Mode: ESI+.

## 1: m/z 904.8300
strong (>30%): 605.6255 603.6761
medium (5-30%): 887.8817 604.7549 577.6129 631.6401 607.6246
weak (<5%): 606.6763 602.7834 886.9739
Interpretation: Ion formula probably C57H110NO6+. This scan alone may not settle the call. (p = 0.69). Observed at 72.4 min.
Peak assignments: m/z 631.6401 C43H83O2+; m/z 605.6255 C41H81O2+

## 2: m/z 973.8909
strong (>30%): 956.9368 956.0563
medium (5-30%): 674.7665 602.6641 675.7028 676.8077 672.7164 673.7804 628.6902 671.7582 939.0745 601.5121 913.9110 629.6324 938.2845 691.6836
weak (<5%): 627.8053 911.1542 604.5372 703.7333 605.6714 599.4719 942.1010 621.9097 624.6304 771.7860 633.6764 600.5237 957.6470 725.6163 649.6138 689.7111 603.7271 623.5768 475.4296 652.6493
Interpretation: Ion formula probably C61H117N2O6+. This ion alone may not settle the call. Observed at 72.3 min.

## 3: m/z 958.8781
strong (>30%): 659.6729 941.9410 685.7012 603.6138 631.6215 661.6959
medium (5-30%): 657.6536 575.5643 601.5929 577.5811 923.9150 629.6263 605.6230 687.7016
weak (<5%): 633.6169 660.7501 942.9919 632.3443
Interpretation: Ion formula probably C61H116NO6+. Observed at 72.5 min.

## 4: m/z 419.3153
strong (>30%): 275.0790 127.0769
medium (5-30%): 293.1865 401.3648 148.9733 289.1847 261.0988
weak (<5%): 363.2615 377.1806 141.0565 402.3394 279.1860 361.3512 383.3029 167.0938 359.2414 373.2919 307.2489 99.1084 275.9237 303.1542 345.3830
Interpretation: Ion formula probably C26H43O4+. This scan alone may not settle the call. Some main peaks are unassigned, so the spectrum may be mixed. Observed at 72.6 min.

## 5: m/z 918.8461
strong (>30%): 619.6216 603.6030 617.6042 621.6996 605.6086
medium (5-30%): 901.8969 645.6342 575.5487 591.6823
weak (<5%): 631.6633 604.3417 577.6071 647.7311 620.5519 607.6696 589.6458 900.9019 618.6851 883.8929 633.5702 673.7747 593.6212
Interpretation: Ion formula probably C58H112NO6+. This scan alone may not settle the call. Observed at 72.3 min.

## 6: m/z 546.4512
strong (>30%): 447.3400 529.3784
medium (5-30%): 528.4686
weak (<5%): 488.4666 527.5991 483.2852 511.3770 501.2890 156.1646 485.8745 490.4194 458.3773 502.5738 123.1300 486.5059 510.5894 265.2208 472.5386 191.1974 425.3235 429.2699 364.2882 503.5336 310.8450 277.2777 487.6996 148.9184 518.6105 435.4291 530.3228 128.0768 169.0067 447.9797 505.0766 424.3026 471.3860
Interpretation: Ion formula probably C34H60NO4+. Some main peaks are unassigned, so the spectrum may be mixed. Observed at 72.3 min.

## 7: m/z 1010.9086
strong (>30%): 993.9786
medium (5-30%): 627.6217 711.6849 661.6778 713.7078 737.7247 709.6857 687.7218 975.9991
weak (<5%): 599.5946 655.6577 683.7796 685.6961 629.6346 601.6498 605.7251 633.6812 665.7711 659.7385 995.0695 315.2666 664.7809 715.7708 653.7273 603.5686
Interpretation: Ion formula probably C65H120NO6+. Some main peaks are unassigned, so the spectrum may be mixed. Observed at 72.6 min.

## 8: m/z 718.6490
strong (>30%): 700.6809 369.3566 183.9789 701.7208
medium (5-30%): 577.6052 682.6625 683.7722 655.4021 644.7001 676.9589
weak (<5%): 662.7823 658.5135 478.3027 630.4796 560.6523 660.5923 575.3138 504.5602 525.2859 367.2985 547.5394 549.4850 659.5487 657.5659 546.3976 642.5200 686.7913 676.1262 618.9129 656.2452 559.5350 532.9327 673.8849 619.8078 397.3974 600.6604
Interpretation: Ion formula probably C49H84NO2+. Observed at 72.4 min.

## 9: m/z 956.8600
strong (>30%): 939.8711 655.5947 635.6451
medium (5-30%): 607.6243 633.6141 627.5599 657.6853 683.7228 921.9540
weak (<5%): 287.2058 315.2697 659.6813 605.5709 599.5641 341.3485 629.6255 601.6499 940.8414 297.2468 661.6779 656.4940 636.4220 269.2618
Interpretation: Ion formula probably C61H114NO6+. This scan alone may not settle the call. Observed at 72.3 min.

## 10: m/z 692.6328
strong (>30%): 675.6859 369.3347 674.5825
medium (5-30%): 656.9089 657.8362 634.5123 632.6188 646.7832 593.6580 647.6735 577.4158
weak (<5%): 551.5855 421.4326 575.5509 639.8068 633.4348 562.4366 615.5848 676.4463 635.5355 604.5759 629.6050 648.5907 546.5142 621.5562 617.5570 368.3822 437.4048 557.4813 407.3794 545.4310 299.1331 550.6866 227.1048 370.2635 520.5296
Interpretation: Reads as inorganic or metal-containing ion. (p = 0.65). Observed at 72.6 min.

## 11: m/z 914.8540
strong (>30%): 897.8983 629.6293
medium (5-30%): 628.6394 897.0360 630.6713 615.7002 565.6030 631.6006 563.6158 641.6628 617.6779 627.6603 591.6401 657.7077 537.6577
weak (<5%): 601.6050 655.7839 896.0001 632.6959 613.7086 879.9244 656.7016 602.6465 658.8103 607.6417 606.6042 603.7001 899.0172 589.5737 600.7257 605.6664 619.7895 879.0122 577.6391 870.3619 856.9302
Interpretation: Ion formula probably C59H112NO5+. This scan alone may not settle the call. Observed at 72.5 min.

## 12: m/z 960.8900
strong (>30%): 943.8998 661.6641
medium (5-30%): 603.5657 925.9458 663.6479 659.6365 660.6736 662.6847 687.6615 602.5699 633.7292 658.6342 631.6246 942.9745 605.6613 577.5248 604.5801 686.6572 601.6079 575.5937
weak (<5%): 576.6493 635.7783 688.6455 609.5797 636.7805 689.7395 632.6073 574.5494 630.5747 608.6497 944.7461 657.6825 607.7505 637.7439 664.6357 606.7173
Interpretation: Ion formula probably C61H118NO6+. This scan alone may not settle the call. Observed at 72.7 min.

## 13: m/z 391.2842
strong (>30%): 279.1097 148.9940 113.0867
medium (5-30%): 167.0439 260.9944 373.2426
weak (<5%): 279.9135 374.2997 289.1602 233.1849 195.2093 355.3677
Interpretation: Ion formula probably C24H39O4+. This scan alone may not settle the call. Some main peaks are unassigned, so the spectrum may be mixed. Observed at 72.4 min.

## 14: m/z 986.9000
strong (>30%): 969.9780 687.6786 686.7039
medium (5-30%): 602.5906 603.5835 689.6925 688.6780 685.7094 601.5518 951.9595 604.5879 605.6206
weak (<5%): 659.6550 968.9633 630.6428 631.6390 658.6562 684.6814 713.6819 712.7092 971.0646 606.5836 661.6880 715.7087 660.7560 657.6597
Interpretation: Ion formula C63H118NO6+; adduct and structure open. The selected precursor is its M+2 isotope peak. Observed at 72.4 min.

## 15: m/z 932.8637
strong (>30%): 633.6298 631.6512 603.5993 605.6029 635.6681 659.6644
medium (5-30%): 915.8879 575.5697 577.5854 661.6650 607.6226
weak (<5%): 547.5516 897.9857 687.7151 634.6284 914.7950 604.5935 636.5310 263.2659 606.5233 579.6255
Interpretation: Ion formula C59H114NO6+; adduct and structure open. This scan alone may not settle the call. Observed at 72.7 min.

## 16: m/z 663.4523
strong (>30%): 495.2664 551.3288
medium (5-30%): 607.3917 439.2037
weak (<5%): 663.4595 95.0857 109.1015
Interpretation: [M+H]+ of C42H63O4P, probably Tris(2,4-di-tert-butylphenyl)phosphate, CC(C)(C)c1ccc(OP(=O)(Oc2ccc(C(C)(C)C)cc2C(C)(C)C)Oc2ccc(C(C)(C)C)cc2C(C)(C)C)c(C(C)(C)C)c1. (p = 0.80). Observed at 72.6 min.
Possible structures for C42H63O4P [M+H]+ (probability): Tris(2,4-di-tert-butylphenyl)phosphate, CC(C)(C)c1ccc(OP(=O)(Oc2ccc(C(C)(C)C)cc2C(C)(C)C)Oc2ccc(C(C)(C)C)cc2C(C)(C)C)c(C(C)(C)C)c1 (0.80); tris(3,5-ditert-butylphenyl) phosphate, CC(C)(C)c1cc(OP(=O)(Oc2cc(C(C)(C)C)cc(C(C)(C)C)c2)Oc2cc(C(C)(C)C)cc(C(C)(C)C)c2)cc(C(C)(C)C)c1 (0.04); not listed (0.16)
Peak assignments: m/z 663.4595 C42H64O4P+ precursor; m/z 607.3917 C38H56O4P+ (C4H8 lost); m/z 551.3288 C34H48O4P+; m/z 495.2664 C30H40O4P+; m/z 439.2037 C26H32O4P+

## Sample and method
Organism: Mus musculus
Instrument: LTQ Orbitrap Velos
Material: lung
Time: 4 days
Method: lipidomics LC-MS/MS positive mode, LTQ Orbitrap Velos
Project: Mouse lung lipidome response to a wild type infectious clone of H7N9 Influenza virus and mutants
Tags: omics, lipidomics, H7N9
Accession: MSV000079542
